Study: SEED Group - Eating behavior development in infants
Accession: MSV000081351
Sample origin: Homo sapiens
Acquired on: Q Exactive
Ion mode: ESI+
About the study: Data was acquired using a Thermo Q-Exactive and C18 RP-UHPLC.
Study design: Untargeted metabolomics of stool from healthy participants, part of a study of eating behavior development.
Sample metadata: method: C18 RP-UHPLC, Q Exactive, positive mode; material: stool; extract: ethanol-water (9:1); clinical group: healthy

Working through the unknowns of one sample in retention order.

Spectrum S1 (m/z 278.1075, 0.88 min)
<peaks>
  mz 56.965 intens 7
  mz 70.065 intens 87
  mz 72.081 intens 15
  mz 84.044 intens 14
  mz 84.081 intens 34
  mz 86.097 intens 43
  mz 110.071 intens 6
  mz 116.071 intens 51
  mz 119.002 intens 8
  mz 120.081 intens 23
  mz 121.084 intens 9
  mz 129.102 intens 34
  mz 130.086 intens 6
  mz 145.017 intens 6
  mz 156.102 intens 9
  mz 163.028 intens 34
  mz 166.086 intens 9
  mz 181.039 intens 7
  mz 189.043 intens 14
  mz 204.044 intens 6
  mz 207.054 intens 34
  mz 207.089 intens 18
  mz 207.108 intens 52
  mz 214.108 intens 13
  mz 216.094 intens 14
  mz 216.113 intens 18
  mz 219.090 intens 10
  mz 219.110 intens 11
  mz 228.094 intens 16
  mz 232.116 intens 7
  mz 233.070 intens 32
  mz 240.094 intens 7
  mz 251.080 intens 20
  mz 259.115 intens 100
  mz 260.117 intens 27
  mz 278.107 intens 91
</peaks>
Small ions: 156.102 C8H14NO2+, 116.071 C5H10NO2+, 86.097 C5H12N+, 84.081 C5H10N+, 84.044 C4H6NO+, 72.081 C4H10N+, 70.065 C4H8N+. Formula: undetermined. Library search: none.

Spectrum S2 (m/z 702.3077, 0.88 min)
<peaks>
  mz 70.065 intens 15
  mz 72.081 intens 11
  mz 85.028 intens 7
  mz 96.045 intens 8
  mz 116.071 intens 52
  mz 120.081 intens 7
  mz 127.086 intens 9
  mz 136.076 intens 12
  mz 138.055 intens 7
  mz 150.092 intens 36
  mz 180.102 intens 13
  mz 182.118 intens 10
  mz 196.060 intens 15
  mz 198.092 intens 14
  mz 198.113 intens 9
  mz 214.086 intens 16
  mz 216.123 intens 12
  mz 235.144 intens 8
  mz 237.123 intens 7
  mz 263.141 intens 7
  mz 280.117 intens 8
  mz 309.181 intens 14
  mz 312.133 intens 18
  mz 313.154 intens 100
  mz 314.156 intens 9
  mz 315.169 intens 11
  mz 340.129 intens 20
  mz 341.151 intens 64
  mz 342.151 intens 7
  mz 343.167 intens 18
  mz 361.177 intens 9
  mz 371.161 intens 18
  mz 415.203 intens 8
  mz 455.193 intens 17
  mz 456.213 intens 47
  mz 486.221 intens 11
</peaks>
Small ions: 150.092 C9H12NO+, 120.081 C8H10N+, 116.071 C5H10NO2+, 96.045 C5H6NO+, 85.028 C4H5O2+, 72.081 C4H10N+, 70.065 C4H8N+. Formula: undetermined. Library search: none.

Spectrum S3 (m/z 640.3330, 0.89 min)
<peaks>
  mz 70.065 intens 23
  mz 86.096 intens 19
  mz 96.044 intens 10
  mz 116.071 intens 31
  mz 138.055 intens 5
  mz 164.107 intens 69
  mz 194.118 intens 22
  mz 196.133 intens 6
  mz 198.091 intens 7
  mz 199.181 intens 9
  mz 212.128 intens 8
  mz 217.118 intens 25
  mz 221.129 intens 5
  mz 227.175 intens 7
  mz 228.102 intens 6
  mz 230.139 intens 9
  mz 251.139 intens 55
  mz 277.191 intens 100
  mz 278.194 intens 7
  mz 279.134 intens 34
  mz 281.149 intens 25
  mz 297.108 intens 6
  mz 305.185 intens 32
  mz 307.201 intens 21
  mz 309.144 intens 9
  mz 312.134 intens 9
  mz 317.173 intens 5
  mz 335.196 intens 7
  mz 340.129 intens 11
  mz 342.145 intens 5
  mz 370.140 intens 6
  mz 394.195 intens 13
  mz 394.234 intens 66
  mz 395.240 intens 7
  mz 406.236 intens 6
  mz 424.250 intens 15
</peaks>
Small ions: 116.071 C5H10NO2+, 86.096 C5H12N+, 70.065 C4H8N+. Formula: undetermined. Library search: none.

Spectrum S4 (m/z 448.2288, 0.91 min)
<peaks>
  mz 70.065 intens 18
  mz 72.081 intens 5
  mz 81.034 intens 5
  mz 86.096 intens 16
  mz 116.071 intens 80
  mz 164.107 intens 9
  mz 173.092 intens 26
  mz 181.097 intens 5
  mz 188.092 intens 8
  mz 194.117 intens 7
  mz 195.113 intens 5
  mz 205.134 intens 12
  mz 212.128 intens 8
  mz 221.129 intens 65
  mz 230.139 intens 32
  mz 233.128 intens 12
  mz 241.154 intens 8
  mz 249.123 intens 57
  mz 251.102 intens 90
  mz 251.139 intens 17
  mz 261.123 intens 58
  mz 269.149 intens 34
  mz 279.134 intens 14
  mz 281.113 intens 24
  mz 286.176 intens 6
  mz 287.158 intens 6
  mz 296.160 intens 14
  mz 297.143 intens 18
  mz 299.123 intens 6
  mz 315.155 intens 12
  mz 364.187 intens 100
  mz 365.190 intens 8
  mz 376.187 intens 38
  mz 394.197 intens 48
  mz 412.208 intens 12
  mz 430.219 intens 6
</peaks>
Likely formula C19H33N3O9 ([M+H]+, ion C19H34N3O9+).
Peak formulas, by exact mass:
- 430.219: C19H32N3O8+ (loss of H2O)
- 412.208: C19H30N3O7+ (loss of 2 H2O)
- 394.197: C19H28N3O6+ (loss of 3 H2O)
- 376.187: C19H26N3O5+ (loss of H8O4)
- 364.187: C18H26N3O5+ (loss of CH8O4)
- 315.155: C14H23N2O6+
- 299.123: C13H19N2O6+
- 297.143: C14H21N2O5+
- 296.160: C14H22N3O4+
- 286.176: C13H24N3O4+
- 269.149: C13H21N2O4+
- 251.139: C13H19N2O3+
- 241.154: C12H21N2O3+
- 233.128: C13H17N2O2+
- 230.139: C11H20NO4+
- 221.129: C12H17N2O2+
- 212.128: C11H18NO3+
- 205.134: C12H17N2O+
- 195.113: C10H15N2O2+
- 194.117: C11H16NO2+
- 188.092: C8H14NO4+
- 181.097: C9H13N2O2+
- 173.092: C7H13N2O3+
- 164.107: C10H14NO+
- 116.071: C5H10NO2+
- 86.096: C5H12N+
- 81.034: C5H5O+
- 72.081: C4H10N+
- 70.065: C4H8N+
Ranked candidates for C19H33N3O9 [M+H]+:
- CC(C)CC(NCC(=O)C(O)C(O)C(O)CO)C(=O)NCC(=O)N1CCCC1C(=O)O (in silico) (0.18)
- other (0.82)

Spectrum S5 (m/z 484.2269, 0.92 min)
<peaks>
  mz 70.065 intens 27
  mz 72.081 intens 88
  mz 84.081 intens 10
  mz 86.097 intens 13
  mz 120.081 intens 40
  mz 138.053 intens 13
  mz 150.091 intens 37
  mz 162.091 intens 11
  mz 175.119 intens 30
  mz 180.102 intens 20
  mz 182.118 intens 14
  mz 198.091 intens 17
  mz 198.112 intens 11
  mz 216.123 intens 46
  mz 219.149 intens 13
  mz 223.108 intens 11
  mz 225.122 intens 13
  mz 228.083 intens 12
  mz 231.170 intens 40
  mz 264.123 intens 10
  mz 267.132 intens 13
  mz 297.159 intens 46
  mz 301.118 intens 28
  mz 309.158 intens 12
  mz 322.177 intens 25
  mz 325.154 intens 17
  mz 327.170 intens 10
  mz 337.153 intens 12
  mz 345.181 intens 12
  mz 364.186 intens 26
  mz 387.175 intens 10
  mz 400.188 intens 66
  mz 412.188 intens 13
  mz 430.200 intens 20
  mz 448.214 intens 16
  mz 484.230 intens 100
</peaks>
Small ions: 120.081 C8H10N+, 86.097 C5H12N+, 84.081 C5H10N+, 72.081 C4H10N+, 70.065 C4H8N+. Formula: undetermined. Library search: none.

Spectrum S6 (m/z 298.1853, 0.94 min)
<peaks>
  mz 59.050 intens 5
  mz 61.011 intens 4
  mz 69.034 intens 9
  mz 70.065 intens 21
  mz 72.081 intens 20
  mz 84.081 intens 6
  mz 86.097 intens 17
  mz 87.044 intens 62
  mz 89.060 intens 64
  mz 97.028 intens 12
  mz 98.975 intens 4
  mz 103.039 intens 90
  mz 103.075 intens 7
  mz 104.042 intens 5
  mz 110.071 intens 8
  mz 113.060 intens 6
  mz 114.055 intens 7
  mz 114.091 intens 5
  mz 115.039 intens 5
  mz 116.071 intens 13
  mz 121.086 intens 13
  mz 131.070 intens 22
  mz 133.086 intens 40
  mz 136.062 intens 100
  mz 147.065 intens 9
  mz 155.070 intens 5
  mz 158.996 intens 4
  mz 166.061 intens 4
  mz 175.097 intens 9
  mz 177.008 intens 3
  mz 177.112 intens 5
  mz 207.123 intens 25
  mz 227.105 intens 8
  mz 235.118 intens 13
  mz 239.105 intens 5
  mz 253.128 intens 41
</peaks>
Best ion formula, uncertain: C12H28NO7+. A better scan would help confirm this.
Peak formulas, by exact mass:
- 253.128: C10H21O7+ (loss of C2H7N)
- 235.118: C10H19O6+ (loss of C2H9NO)
- 207.123: C9H19O5+ (loss of C3H9NO2)
- 177.112: C8H17O4+
- 155.070: C8H11O3+
- 147.065: C6H11O4+
- 131.070: C6H11O3+
- 121.086: C5H13O3+
- 115.039: C5H7O3+
- 113.060: C6H9O2+
- 103.075: C5H11O2+
- 103.039: C4H7O3+
- 97.028: C5H5O2+
- 89.060: C4H9O2+
- 87.044: C4H7O2+
- 69.034: C4H5O+
- 59.050: C3H7O+

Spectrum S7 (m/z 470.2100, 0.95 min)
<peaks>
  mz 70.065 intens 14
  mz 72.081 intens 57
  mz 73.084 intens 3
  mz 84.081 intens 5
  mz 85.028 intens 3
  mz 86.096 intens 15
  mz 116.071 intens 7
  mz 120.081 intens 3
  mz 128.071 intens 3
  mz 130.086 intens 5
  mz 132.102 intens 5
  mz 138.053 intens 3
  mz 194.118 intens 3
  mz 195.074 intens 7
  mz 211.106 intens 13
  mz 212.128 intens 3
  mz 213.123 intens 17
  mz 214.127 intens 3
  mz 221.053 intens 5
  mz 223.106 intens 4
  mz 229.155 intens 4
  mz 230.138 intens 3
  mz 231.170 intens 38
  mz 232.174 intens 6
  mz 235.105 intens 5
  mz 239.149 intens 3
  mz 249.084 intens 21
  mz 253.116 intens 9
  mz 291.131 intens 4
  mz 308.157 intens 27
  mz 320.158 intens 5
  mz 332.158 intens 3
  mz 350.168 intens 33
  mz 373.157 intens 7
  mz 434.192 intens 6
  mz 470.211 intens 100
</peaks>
Likely formula C19H33N3O9 ([M+Na]+, ion C19H33N3NaO9+). Another ion of the same compound would help confirm this.
Peak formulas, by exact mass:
- 470.211: precursor
- 373.157: C14H26N2NaO8+ (loss of C5H7NO)
- 350.168: C15H25N3NaO5+
- 332.158: C15H23N3NaO4+
- 320.158: C14H23N3NaO4+
- 308.157: C13H23N3NaO4+
- 291.131: C13H20N2NaO4+
- 253.116: C10H18N2NaO4+
- 249.084: C10H14N2NaO4+
- 239.149: C10H23O6+
- 235.105: C10H16N2NaO3+
- 231.170: C11H23N2O3+
- 230.138: C11H20NO4+
- 229.155: C11H21N2O3+
- 223.106: C9H16N2NaO3+
- 221.053: C8H10N2NaO4+
- 213.123: C10H17N2O3+
- 212.128: C11H18NO3+
- 211.106: C8H16N2NaO3+
- 195.074: C7H12N2NaO3+
- 194.118: C11H16NO2+
- 138.053: C5H9NNaO2+
- 132.102: C6H14NO2+
- 130.086: C6H12NO2+
- 128.071: C6H10NO2+
- 120.081: C8H10N+
- 116.071: C5H10NO2+
- 86.096: C5H12N+
- 85.028: C4H5O2+
- 84.081: C5H10N+
- 72.081: C4H10N+
- 70.065: C4H8N+

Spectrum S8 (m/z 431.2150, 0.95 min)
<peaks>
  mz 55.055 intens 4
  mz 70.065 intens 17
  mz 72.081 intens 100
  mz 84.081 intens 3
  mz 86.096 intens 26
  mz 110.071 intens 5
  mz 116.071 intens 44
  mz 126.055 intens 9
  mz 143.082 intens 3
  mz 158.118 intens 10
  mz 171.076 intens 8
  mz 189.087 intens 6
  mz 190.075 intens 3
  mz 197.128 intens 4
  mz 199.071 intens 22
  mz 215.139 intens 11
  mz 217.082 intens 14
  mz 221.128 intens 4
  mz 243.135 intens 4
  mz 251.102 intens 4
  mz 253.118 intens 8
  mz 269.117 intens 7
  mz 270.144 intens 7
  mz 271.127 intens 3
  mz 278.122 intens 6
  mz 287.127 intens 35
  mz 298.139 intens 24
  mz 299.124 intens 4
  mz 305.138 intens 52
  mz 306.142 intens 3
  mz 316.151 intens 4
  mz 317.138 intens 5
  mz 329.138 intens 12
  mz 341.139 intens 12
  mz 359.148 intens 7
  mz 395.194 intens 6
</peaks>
Likely formula C18H30N4O8 ([M+H]+, ion C18H31N4O8+).
Peak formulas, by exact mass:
- 395.194: C18H27N4O6+ (loss of 2 H2O)
- 341.139: C18H19N3O4+•
- 329.138: C17H19N3O4+•
- 316.151: C13H22N3O6+
- 299.124: C13H19N2O6+
- 298.139: C13H20N3O5+
- 270.144: C12H20N3O4+
- 253.118: C12H17N2O4+
- 251.102: C12H15N2O4+
- 217.082: C8H13N2O5+
- 215.139: C10H19N2O3+
- 199.071: C8H11N2O4+
- 197.128: C10H17N2O2+
- 189.087: C7H13N2O4+
- 171.076: C7H11N2O3+
- 158.118: C8H16NO2+
- 126.055: C6H8NO2+
- 116.071: C5H10NO2+
- 110.071: C5H8N3+
- 86.096: C5H12N+
- 72.081: C4H10N+
- 70.065: C4H8N+
- 55.055: C4H7+

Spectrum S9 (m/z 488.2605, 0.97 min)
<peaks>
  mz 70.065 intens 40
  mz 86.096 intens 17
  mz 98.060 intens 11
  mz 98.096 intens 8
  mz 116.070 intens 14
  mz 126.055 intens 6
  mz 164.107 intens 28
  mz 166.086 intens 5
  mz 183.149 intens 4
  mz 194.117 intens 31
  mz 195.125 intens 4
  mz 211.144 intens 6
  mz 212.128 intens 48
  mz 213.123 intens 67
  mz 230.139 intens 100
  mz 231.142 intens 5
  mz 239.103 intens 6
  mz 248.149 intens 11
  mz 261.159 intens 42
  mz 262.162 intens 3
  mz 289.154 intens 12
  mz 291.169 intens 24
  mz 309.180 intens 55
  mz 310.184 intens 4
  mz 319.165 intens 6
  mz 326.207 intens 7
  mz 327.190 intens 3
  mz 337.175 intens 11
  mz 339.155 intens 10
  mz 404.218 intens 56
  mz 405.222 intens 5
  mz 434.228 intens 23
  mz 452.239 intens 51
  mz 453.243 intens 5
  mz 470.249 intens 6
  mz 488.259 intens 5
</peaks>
Likely formula C22H37N3O9 ([M+H]+, ion C22H38N3O9+).
Peak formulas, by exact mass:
- 488.259: precursor
- 470.249: C22H36N3O8+ (loss of H2O)
- 452.239: C22H34N3O7+ (loss of 2 H2O)
- 434.228: C22H32N3O6+ (loss of 3 H2O)
- 404.218: C21H30N3O5+ (loss of CH8O4)
- 339.155: C16H23N2O6+
- 337.175: C17H25N2O5+
- 326.207: C16H28N3O4+
- 309.180: C16H25N2O4+
- 291.169: C16H23N2O3+
- 261.159: C15H21N2O2+
- 248.149: C11H22NO5+
- 239.103: C11H15N2O4+
- 230.139: C11H20NO4+
- 213.123: C10H17N2O3+
- 212.128: C11H18NO3+
- 211.144: C11H19N2O2+
- 194.117: C11H16NO2+
- 166.086: C9H12NO2+
- 164.107: C10H14NO+
- 126.055: C6H8NO2+
- 116.070: C5H10NO2+
- 98.096: C6H12N+
- 98.060: C5H8NO+
- 86.096: C5H12N+
- 70.065: C4H8N+
Ranked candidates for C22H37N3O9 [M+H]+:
- CC(C)CC(NCC(=O)C(O)C(O)C(O)CO)C(=O)N1CCCC1C(=O)N1CCCC1C(=O)O (in silico) (0.09)
- CCC(C)C(NCC(=O)C(O)C(O)C(O)CO)C(=O)N1CCCC1C(=O)N1CCCC1C(=O)O (in silico) (0.05)
- other (0.86)

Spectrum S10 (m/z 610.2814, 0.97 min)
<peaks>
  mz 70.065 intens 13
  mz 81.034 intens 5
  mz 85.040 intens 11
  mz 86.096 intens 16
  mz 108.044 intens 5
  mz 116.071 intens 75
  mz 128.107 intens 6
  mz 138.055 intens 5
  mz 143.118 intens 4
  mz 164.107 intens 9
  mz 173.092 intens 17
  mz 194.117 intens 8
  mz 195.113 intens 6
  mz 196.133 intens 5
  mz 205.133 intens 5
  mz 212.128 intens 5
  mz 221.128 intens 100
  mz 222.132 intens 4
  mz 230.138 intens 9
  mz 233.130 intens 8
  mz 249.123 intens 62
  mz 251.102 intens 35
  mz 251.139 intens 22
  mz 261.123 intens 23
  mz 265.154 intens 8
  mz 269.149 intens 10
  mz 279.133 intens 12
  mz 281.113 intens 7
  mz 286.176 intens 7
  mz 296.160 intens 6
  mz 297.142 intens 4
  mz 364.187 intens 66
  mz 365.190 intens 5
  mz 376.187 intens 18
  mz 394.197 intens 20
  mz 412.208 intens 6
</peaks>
Small ions: 173.092 C7H13N2O3+, 116.071 C5H10NO2+, 86.096 C5H12N+, 85.040 C3H5N2O+, 70.065 C4H8N+. Formula: undetermined. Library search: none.

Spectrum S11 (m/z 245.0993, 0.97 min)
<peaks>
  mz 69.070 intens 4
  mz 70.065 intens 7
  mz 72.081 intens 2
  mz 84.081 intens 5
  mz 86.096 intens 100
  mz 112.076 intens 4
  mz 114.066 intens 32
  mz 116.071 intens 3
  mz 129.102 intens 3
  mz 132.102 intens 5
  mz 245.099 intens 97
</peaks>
Small ions: 114.066 C4H8N3O+, 86.096 C5H12N+, 70.065 C4H8N+. Formula candidates: C7H13N6O4+ 0.14. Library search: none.

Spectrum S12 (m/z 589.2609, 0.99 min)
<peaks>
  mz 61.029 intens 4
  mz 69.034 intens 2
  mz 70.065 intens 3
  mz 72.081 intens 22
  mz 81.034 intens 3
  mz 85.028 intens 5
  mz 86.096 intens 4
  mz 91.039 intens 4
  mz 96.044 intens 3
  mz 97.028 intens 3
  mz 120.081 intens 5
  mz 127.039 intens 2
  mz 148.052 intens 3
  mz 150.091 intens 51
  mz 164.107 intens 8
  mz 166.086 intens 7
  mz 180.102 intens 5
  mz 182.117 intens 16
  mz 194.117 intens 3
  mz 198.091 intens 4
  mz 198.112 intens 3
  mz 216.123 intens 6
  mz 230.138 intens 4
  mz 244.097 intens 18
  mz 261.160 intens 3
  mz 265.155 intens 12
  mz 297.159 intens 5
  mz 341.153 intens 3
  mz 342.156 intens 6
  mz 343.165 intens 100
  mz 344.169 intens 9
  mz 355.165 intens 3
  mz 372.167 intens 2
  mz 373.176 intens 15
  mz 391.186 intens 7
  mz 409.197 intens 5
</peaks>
Best ion formula, uncertain: C26H41N2O13+.
Peak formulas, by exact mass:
- 409.197: C20H29N2O7+
- 391.186: C20H27N2O6+
- 342.156: C16H24NO7+
- 297.159: C18H21N2O2+
- 265.155: C14H21N2O3+
- 244.097: C14H14NO3+
- 216.123: C10H18NO4+
- 182.117: C10H16NO2+
- 180.102: C10H14NO2+
- 166.086: C9H12NO2+
- 164.107: C10H14NO+
- 150.091: C9H12NO+
- 120.081: C8H10N+
- 86.096: C5H12N+
- 85.028: C4H5O2+
- 72.081: C4H10N+

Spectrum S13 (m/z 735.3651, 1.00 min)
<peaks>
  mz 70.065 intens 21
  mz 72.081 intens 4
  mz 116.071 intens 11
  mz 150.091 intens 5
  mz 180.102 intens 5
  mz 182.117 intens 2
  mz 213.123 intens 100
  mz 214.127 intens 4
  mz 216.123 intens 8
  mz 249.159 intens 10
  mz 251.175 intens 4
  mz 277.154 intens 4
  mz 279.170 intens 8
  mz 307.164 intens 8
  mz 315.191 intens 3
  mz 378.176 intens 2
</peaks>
Small ions: 116.071 C5H10NO2+, 70.065 C4H8N+. Formula: undetermined. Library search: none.

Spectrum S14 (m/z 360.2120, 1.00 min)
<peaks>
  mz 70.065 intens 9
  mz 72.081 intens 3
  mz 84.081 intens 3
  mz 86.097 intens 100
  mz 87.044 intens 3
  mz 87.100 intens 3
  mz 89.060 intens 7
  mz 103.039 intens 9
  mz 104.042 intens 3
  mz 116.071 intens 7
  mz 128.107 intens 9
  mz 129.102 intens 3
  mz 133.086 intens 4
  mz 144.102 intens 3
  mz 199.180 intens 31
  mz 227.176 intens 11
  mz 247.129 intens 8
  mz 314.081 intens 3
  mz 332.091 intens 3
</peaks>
Likely formula C16H29N3O6 ([M+H]+, ion C16H30N3O6+).
Peak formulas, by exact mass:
- 247.129: C10H19N2O5+
- 227.176: C12H23N2O2+
- 199.180: C11H23N2O+
- 128.107: C7H14NO+
- 116.071: C5H10NO2+
- 103.039: C4H7O3+
- 89.060: C4H9O2+
- 86.097: C5H12N+
- 70.065: C4H8N+
Ranked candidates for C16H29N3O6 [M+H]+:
- Ile-Ile-Asp, CCC(C)C(N)C(=O)NC(C(=O)NC(CC(=O)O)C(=O)O)C(C)CC (0.11)
- Ile-Leu-Asp, CCC(C)C(N)C(=O)NC(CC(C)C)C(=O)NC(CC(=O)O)C(=O)O (0.09)
- Leu-Ile-Asp, CCC(C)C(NC(=O)C(N)CC(C)C)C(=O)NC(CC(=O)O)C(=O)O (0.08)
- Leu-Leu-Asp, CC(C)CC(N)C(=O)NC(CC(C)C)C(=O)NC(CC(=O)O)C(=O)O (0.06)
- other (0.66)

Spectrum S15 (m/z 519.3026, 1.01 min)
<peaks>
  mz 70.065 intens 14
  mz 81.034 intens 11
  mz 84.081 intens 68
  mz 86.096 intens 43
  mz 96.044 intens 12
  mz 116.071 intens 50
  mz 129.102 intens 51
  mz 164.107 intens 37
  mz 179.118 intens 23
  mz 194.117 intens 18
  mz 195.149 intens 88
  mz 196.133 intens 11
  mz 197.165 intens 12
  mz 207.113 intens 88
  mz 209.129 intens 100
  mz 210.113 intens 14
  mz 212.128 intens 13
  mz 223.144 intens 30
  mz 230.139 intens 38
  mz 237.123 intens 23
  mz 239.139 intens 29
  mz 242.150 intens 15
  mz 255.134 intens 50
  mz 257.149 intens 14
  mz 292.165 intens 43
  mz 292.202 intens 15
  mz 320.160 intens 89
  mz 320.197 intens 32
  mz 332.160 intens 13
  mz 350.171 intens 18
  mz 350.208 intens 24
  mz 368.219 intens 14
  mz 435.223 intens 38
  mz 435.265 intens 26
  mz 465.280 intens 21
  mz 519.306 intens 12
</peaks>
Likely formula C23H42N4O9 ([M+H]+, ion C23H43N4O9+). A better scan would help confirm this.
Peak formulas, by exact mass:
- 519.306: precursor
- 465.280: C21H41N2O9+ (loss of C2H2N2)
- 435.223: C21H31N4O6+ (loss of C2H12O3)
- 368.219: C18H30N3O5+
- 350.208: C20H30O5+•
- 320.197: C19H28O4+•
- 292.202: C16H26N3O2+
- 292.165: C17H24O4+•
- 257.149: C12H21N2O4+
- 255.134: C12H19N2O4+
- 242.150: C11H20N3O3+
- 239.139: C12H19N2O3+
- 237.123: C12H17N2O3+
- 230.139: C11H20NO4+
- 223.144: C12H19N2O2+
- 212.128: C11H18NO3+
- 210.113: C11H16NO3+
- 209.129: C11H17N2O2+
- 207.113: C11H15N2O2+
- 197.165: C11H21N2O+
- 196.133: C11H18NO2+
- 195.149: C11H19N2O+
- 194.117: C11H16NO2+
- 179.118: C10H15N2O+
- 164.107: C10H14NO+
- 129.102: C6H13N2O+
- 116.071: C5H10NO2+
- 96.044: C5H6NO+
- 86.096: C5H12N+
- 84.081: C5H10N+
- 81.034: C5H5O+
- 70.065: C4H8N+

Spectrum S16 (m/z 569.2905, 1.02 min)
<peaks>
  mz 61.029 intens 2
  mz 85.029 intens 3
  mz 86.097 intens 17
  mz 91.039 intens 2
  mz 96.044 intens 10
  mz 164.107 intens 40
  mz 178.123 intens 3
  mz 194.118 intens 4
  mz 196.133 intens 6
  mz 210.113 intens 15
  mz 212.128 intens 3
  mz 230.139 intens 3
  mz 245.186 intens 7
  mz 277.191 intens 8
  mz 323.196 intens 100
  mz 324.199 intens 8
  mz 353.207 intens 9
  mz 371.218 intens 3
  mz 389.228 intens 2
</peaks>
Best ion formula, uncertain: C25H41N6O9+. Another ion of the same compound would help confirm this.
Peak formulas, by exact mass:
- 353.207: C18H29N2O5+
- 323.196: C17H27N2O4+
- 277.191: C16H25N2O2+
- 245.186: C12H25N2O3+
- 210.113: C11H16NO3+
- 196.133: C11H18NO2+
- 164.107: C10H14NO+
- 96.044: C5H6NO+
- 86.097: C5H12N+
